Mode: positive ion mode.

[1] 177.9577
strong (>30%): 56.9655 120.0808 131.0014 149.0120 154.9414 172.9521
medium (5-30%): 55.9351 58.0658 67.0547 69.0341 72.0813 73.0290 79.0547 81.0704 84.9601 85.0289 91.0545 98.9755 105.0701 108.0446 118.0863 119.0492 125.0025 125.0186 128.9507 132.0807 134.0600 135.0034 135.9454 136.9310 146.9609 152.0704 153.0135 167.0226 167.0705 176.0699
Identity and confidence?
Likely metal adduct ion. tR 65 s.

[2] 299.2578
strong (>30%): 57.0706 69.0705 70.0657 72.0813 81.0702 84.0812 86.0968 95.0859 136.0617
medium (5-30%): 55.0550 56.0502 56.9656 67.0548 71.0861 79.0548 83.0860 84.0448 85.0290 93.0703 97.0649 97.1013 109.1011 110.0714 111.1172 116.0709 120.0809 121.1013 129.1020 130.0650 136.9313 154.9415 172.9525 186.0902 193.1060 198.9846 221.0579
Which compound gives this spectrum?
By mass alone: 111.1172 C8H15+, 109.1011 C8H13+, 97.1013 C7H13+, 95.0859 C7H11+, 93.0703 C7H9+, 86.0968 C5H12N+, 85.0290 C4H5O2+, 84.0812 C5H10N+, 84.0448 C4H6NO+, 83.0860 C6H11+, 81.0702 C6H9+, 79.0548 C6H7+, 72.0813 C4H10N+, 71.0861 C5H11+, 70.0657 C4H8N+, 69.0705 C5H9+, 67.0548 C5H7+, 57.0706 C4H9+, 56.0502 C3H6N+, 55.0550 C4H7+. Possible markers: 86.0968 (leucine or isoleucine immonium), 84.0812 (lysine or pipecolate immonium), 84.0448 (glutamate or glutamine fragment). tR 68 s.

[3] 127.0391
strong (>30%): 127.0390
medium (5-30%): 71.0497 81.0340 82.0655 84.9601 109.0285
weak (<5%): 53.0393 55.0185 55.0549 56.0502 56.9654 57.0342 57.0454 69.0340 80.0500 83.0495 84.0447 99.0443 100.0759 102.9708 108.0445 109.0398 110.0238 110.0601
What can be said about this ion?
Ion formula probably C6H7O3+. tR 65 s.

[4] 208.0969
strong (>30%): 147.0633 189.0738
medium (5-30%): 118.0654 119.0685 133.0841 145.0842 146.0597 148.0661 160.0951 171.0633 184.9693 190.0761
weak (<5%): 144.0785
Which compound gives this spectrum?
Ion formula probably C11H14NO3+. This spectrum alone may not be enough to confirm it. Some main peaks are unassigned, so the spectrum may be mixed. tR 64 s.

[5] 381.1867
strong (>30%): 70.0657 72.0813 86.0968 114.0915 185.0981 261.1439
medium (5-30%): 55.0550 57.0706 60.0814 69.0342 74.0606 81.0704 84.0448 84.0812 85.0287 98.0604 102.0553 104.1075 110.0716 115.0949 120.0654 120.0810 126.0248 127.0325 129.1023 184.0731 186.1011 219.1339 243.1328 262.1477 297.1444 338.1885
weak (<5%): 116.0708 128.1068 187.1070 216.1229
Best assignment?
Ion formula probably C15H29N2O9+. This spectrum alone may not be enough to confirm it. tR 69 s.
Peak formulas, by exact mass: 297.1444 C14H21N2O5+ (loss of CH8O4); 261.1439 C11H21N2O5+ (loss of C4H8O4); 219.1339 C9H19N2O4+ (loss of C6H10O5); 216.1229 C10H18NO4+ (loss of C5H11NO5); 187.1070 C8H15N2O3+ (loss of C7H14O6); 184.0731 C9H12O4+•; 129.1023 C6H13N2O+; 128.1068 C7H14NO+; 120.0810 C8H10N+; 120.0654 C4H10NO3+; 116.0708 C5H10NO2+; 114.0915 C6H12NO+; 104.1075 C5H14NO+; 102.0553 C4H8NO2+; 98.0604 C5H8NO+; 86.0968 C5H12N+; 85.0287 C4H5O2+; 84.0812 C5H10N+; 84.0448 C4H6NO+; 81.0704 C6H9+; 74.0606 C3H8NO+; 72.0813 C4H10N+; 70.0657 C4H8N+; 69.0342 C4H5O+; 60.0814 C3H10N+; 57.0706 C4H9+; 55.0550 C4H7+

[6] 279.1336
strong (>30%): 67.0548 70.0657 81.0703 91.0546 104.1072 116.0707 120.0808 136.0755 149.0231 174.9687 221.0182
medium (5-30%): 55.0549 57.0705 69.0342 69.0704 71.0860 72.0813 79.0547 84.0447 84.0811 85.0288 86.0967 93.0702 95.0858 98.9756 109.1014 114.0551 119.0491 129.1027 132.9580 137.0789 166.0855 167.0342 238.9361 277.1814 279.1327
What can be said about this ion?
Tentatively tyrosyl-proline, NC(Cc1ccc(O)cc1)C(=O)N1CCCC1C(=O)O or a related isomer (C14H18N2O4, [M+H]+). Likely class: Carboxylic acids and derivatives. tR 63 s.
Peak formulas, by exact mass: 279.1327 C14H19N2O4+ (precursor); 167.0342 C8H7O4+ (loss of C6H12N2); 149.0231 C8H5O3+ (loss of C6H14N2O); 136.0755 C8H10NO+ (loss of C6H9NO3); 129.1027 C6H13N2O+ (loss of C8H6O3); 120.0808 C8H10N+ (loss of C6H9NO4); 119.0491 C8H7O+ (loss of C6H12N2O3); 116.0707 C5H10NO2+ (loss of C9H9NO2); 114.0551 C5H8NO2+ (loss of C9H11NO2); 109.1014 C8H13+ (loss of C6H6N2O4); 104.1072 C5H14NO+ (loss of C9H5NO3); 95.0858 C7H11+ (loss of C7H8N2O4); 93.0702 C7H9+ (loss of C7H10N2O4); 91.0546 C7H7+ (loss of C7H12N2O4); 86.0967 C5H12N+ (loss of C9H7NO4); 85.0288 C4H5O2+ (loss of C10H14N2O2); 84.0811 C5H10N+ (loss of C9H9NO4); 84.0447 C4H6NO+ (loss of C10H13NO3); 81.0703 C6H9+ (loss of C8H10N2O4); 79.0547 C6H7+; 72.0813 C4H10N+; 71.0860 C5H11+; 70.0657 C4H8N+; 69.0704 C5H9+; 69.0342 C4H5O+; 67.0548 C5H7+; 57.0705 C4H9+; 55.0549 C4H7+
Candidates for C14H18N2O4 [M+H]+, with the chance of each: tyrosyl-proline, NC(Cc1ccc(O)cc1)C(=O)N1CCCC1C(=O)O 0.43; something else 0.57

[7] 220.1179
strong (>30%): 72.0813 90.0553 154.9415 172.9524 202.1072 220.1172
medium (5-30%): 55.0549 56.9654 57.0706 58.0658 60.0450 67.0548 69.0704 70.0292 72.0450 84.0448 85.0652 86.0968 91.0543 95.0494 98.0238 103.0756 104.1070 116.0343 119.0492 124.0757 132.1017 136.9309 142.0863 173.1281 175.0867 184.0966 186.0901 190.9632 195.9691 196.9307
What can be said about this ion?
Tentatively pantothenic acid, CC(C)(CO)C(O)C(=O)NCCC(=O)O (C9H17NO5, [M+H]+). tR 65 s.
Peak formulas, by exact mass: 220.1172 C9H18NO5+ (precursor); 202.1072 C9H16NO4+ (loss of H2O); 184.0966 C9H14NO3+ (loss of 2 H2O); 142.0863 C7H12NO2+ (loss of C2H6O3); 132.1017 C6H14NO2+ (loss of C3H4O3); 124.0757 C7H10NO+ (loss of C2H8O4); 119.0492 C8H7O+ (loss of CH11NO4); 116.0343 C4H6NO3+ (loss of C5H12O2); 104.1070 C5H14NO+ (loss of C4H4O4); 103.0756 C5H11O2+ (loss of C4H7NO3); 98.0238 C4H4NO2+ (loss of C5H14O3); 95.0494 C6H7O+ (loss of C3H11NO4); 91.0543 C7H7+ (loss of C2H11NO5); 90.0553 C3H8NO2+ (loss of C6H10O3); 86.0968 C5H12N+ (loss of C4H6O5); 85.0652 C5H9O+ (loss of C4H9NO4); 84.0448 C4H6NO+ (loss of C5H12O4); 72.0813 C4H10N+ (loss of C5H8O5); 72.0450 C3H6NO+ (loss of C6H12O4); 70.0292 C3H4NO+ (loss of C6H14O4); 69.0704 C5H9+ (loss of C4H9NO5); 67.0548 C5H7+ (loss of C4H11NO5); 60.0450 C2H6NO+ (loss of C7H12O4); 58.0658 C3H8N+ (loss of C6H10O5); 57.0706 C4H9+ (loss of C5H9NO5); 55.0549 C4H7+ (loss of C5H11NO5)
Candidates for C9H17NO5 [M+H]+, with the chance of each: pantothenic acid, CC(C)(CO)C(O)C(=O)NCCC(=O)O 0.65; 3-[(3,5-dihydroxy-3-methylpentanoyl)amino]propanoic acid, CC(O)(CCO)CC(=O)NCCC(=O)O 0.05; 3-[(2,4-dihydroxy-4-methylpentanoyl)amino]propanoic acid, CC(C)(O)CC(O)C(=O)NCCC(=O)O 0.04; something else 0.26

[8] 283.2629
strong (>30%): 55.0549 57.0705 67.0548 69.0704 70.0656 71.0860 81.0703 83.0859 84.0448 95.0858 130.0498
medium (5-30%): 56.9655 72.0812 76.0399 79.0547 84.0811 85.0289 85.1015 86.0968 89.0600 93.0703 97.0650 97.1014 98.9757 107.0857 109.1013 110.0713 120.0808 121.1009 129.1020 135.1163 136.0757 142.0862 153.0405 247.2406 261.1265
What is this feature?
By mass alone: 109.1013 C8H13+, 97.1014 C7H13+, 95.0858 C7H11+, 89.0600 C4H9O2+, 85.1015 C6H13+, 85.0289 C4H5O2+, 83.0859 C6H11+, 81.0703 C6H9+, 79.0547 C6H7+, 76.0399 C2H6NO2+, 72.0812 C4H10N+, 71.0860 C5H11+, 70.0656 C4H8N+, 69.0704 C5H9+, 67.0548 C5H7+, 57.0705 C4H9+, 55.0549 C4H7+. Possible markers: 89.0600 (polyethylene glycol unit), 70.0656 (proline immonium). tR 63 s.

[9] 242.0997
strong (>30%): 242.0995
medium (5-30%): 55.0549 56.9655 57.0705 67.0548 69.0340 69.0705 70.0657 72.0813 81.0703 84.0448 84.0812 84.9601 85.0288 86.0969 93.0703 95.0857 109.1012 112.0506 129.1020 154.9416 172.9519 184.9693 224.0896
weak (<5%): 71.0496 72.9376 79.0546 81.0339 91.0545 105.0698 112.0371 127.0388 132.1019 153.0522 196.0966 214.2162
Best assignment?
C9H17NNaO5+; most likely C9H17NO5 as [M+Na]+. No structure assigned. tR 67 s.
Peak formulas, by exact mass: 242.0995 C9H17NNaO5+ (precursor); 224.0896 C9H15NNaO4+ (loss of H2O); 153.0522 C6H10NaO3+ (loss of C3H7NO2); 132.1019 C6H14NO2+ (loss of C3H3NaO3); 127.0388 C6H7O3+ (loss of C3H10NNaO2); 112.0371 C3H7NNaO2+ (loss of C6H10O3); 109.1012 C8H13+ (loss of CH4NNaO5); 105.0698 C8H9+ (loss of CH8NNaO5); 95.0857 C7H11+ (loss of C2H6NNaO5); 93.0703 C7H9+ (loss of C2H8NNaO5); 91.0545 C7H7+ (loss of C2H10NNaO5); 86.0969 C5H12N+ (loss of C4H5NaO5); 85.0288 C4H5O2+ (loss of C5H12NNaO3); 84.0812 C5H10N+ (loss of C4H7NaO5); 84.0448 C4H6NO+ (loss of C5H11NaO4); 81.0703 C6H9+ (loss of C3H8NNaO5); 81.0339 C5H5O+ (loss of C4H12NNaO4); 79.0546 C6H7+ (loss of C3H10NNaO5); 72.0813 C4H10N+ (loss of C5H7NaO5); 71.0496 C4H7O+ (loss of C5H10NNaO4); 70.0657 C4H8N+ (loss of C5H9NaO5); 69.0705 C5H9+ (loss of C4H8NNaO5); 69.0340 C4H5O+ (loss of C5H12NNaO4); 67.0548 C5H7+ (loss of C4H10NNaO5); 57.0705 C4H9+ (loss of C5H8NNaO5); 55.0549 C4H7+ (loss of C5H10NNaO5)
Candidates for C9H17NO5 [M+Na]+, with the chance of each: pantothenic acid, CC(C)(CO)C(O)C(=O)NCCC(=O)O 0.18; something else 0.82

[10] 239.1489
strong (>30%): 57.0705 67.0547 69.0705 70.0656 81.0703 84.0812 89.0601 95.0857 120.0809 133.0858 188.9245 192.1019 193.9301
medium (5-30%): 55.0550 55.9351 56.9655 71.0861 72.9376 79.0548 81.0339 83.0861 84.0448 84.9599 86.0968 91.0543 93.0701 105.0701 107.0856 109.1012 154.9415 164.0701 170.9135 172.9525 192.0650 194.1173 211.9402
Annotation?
By mass alone: 120.0809 C8H10N+, 89.0601 C4H9O2+, 86.0968 C5H12N+, 84.0812 C5H10N+, 84.0448 C4H6NO+, 83.0861 C6H11+, 79.0548 C6H7+, 71.0861 C5H11+, 70.0656 C4H8N+, 69.0705 C5H9+, 57.0705 C4H9+, 55.0550 C4H7+. Possible markers: 120.0809 (phenylalanine immonium), 89.0601 (polyethylene glycol unit), 86.0968 (leucine or isoleucine immonium). tR 65 s.

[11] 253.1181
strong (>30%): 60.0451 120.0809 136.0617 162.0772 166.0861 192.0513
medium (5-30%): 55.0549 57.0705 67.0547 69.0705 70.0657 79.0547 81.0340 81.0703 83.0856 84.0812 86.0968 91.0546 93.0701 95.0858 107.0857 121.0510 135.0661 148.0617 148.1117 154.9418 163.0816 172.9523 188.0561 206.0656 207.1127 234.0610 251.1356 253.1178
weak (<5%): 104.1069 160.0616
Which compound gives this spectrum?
Tentatively Ser-phe, NC(CO)C(=O)NC(Cc1ccccc1)C(=O)O or a related isomer (C12H16N2O4, [M+H]+). Likely class: Carboxylic acids and derivatives. tR 66 s.
Peak formulas, by exact mass: 253.1178 C12H17N2O4+ (precursor); 207.1127 C11H15N2O2+ (loss of CH2O2); 166.0861 C9H12NO2+ (loss of C3H5NO2); 162.0772 C6H12NO4+ (loss of C6H5N); 160.0616 C6H10NO4+ (loss of C6H7N); 148.1117 C10H14N+ (loss of C2H3NO4); 135.0661 C5H11O4+ (loss of C7H6N2); 120.0809 C8H10N+ (loss of C4H7NO4); 107.0857 C8H11+ (loss of C4H6N2O4); 95.0858 C7H11+ (loss of C5H6N2O4); 93.0701 C7H9+ (loss of C5H8N2O4); 91.0546 C7H7+ (loss of C5H10N2O4); 86.0968 C5H12N+ (loss of C7H5NO4); 84.0812 C5H10N+ (loss of C7H7NO4); 83.0856 C6H11+ (loss of C6H6N2O4); 81.0703 C6H9+ (loss of C6H8N2O4); 81.0340 C5H5O+ (loss of C7H12N2O3); 79.0547 C6H7+ (loss of C6H10N2O4); 70.0657 C4H8N+ (loss of C8H9NO4); 69.0705 C5H9+ (loss of C7H8N2O4); 67.0547 C5H7+ (loss of C7H10N2O4); 60.0451 C2H6NO+ (loss of C10H11NO3); 57.0705 C4H9+ (loss of C8H8N2O4); 55.0549 C4H7+ (loss of C8H10N2O4)
Candidates for C12H16N2O4 [M+H]+, with the chance of each: Ser-phe, NC(CO)C(=O)NC(Cc1ccccc1)C(=O)O 0.55; something else 0.45

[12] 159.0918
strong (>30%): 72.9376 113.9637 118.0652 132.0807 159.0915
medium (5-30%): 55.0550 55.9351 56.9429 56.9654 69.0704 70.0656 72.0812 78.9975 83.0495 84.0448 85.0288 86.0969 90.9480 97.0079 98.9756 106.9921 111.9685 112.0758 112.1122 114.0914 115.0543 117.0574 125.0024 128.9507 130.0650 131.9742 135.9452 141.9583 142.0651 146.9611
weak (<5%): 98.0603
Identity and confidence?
Ion formula C10H11N2+; adduct and structure open. A better scan would help confirm this. Some main peaks are unassigned, so the spectrum may be mixed. tR 64 s.

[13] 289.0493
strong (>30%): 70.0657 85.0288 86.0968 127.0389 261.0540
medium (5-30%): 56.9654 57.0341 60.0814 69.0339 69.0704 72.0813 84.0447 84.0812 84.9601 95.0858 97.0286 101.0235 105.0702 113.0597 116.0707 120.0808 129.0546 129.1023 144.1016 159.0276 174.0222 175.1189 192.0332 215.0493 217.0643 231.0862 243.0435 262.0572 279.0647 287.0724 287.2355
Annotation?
Formula candidates: C10H13N2O6S+ (84% of fragment height). If right, neutral C10H12N2O6S, [M+H]+. If C10H13N2O6S+: assigned ions: 261.0540 C9H13N2O5S+, 243.0435 C9H11N2O4S+, 217.0643 C8H13N2O3S+, 215.0493 C8H11N2O3S+, 192.0332 C6H10NO4S+, 174.0222 C6H8NO3S+, 129.0546 C6H9O3+, 127.0389 C6H7O3+, 120.0808 C8H10N+, 116.0707 C5H10NO2+, 113.0597 C6H9O2+, 105.0702 C8H9+, 101.0235 C4H5O3+, 97.0286 C5H5O2+, 95.0858 C7H11+, 85.0288 C4H5O2+, 84.0812 C5H10N+, 84.0447 C4H6NO+, 72.0813 C4H10N+, 70.0657 C4H8N+, 69.0704 C5H9+, 69.0339 C4H5O+, 57.0341 C3H5O+. Mass differences fit C2H2O3 to 215.0493. tR 65 s.

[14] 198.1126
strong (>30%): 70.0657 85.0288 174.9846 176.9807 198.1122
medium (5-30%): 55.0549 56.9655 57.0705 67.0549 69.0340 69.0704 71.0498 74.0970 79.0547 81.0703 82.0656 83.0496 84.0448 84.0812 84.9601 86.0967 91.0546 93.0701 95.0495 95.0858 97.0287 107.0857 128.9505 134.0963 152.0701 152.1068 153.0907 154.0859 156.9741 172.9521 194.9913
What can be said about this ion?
Ion formula C10H16NO3+; adduct and structure open. tR 67 s.
Peak formulas, by exact mass: 198.1122 C10H16NO3+ (precursor); 154.0859 C8H12NO2+ (loss of C2H4O); 153.0907 C9H13O2+ (loss of CH3NO); 152.1068 C9H14NO+ (loss of CH2O2); 152.0701 C8H10NO2+ (loss of C2H6O); 134.0963 C9H12N+ (loss of CH2O2 + H2O); 107.0857 C8H11+ (loss of C2H5NO3); 97.0287 C5H5O2+ (loss of C5H11NO); 95.0858 C7H11+ (loss of C3H5NO3); 95.0495 C6H7O+ (loss of C4H9NO2); 93.0701 C7H9+ (loss of C3H7NO3); 91.0546 C7H7+ (loss of C3H9NO3); 86.0967 C5H12N+ (loss of C5H4O3); 85.0288 C4H5O2+ (loss of C6H11NO); 84.0812 C5H10N+ (loss of C5H6O3); 84.0448 C4H6NO+ (loss of C6H10O2); 83.0496 C5H7O+ (loss of C5H9NO2); 82.0656 C5H8N+ (loss of C5H8O3); 81.0703 C6H9+ (loss of C4H7NO3); 79.0547 C6H7+ (loss of C4H9NO3); 74.0970 C4H12N+ (loss of C6H4O3); 71.0498 C4H7O+ (loss of C6H9NO2); 70.0657 C4H8N+ (loss of C6H8O3); 69.0704 C5H9+ (loss of C5H7NO3); 69.0340 C4H5O+ (loss of C6H11NO2); 67.0549 C5H7+ (loss of C5H9NO3); 57.0705 C4H9+ (loss of C6H7NO3); 55.0549 C4H7+ (loss of C6H9NO3)
Candidates for C10H12O3 [M+NH4]+, with the chance of each: Coniferyl alcohol, COc1cc(C=CCO)ccc1O 0.11; something else 0.89

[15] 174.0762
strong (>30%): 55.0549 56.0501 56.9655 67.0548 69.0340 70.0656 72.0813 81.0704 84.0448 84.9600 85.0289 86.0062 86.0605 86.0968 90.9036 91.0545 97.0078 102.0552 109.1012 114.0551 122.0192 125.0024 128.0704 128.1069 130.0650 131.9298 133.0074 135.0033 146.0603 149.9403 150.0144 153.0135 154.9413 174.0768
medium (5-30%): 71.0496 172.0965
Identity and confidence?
Ion formula probably C7H12NO4+. A better scan would help confirm this. tR 64 s.

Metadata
Species: Mus musculus
Instrument: Q Exactive Plus
Preparation in this study: Tissue homogenised in water, extracted with 50% methanol then 3:1 dichloromethane:methanol, pooled; Kinetex C8 UHPLC, Q Exactive Plus, positive mode data-dependent MS/MS.
Sample metadata: strain: C3H/HeJ; time: 17 days after infection; method: C8 column, positive mode, Q Exactive Plus; health: acute Chagas disease; material: liver; treatment: infected, vehicle (water)
Title: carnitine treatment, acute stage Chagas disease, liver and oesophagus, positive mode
